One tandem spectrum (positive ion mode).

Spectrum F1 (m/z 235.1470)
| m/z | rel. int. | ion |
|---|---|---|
| 235.1455 | 666 |  |
| 220.1450 | 53 |  |
| 220.1237 | 999 | C17H16+• |
| 218.1110 | 60 |  |
| 217.1395 | 60 |  |
| 205.1191 | 87 |  |
| 205.1006 | 213 | C16H13+ (C2H6 lost) |
| 203.0862 | 108 |  |
| 190.0732 | 70 |  |
| 179.1205 | 93 |  |
| 179.1056 | 211 |  |
| 86.0986 | 414 |  |
| 58.0693 | 54 |  |
| 57.0733 | 110 |  |
-> Tentative composition C18H19+. This scan alone may not settle the call. (p = 0.69). It comes off at 114 s.

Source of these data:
Study organism: Homo sapiens
Study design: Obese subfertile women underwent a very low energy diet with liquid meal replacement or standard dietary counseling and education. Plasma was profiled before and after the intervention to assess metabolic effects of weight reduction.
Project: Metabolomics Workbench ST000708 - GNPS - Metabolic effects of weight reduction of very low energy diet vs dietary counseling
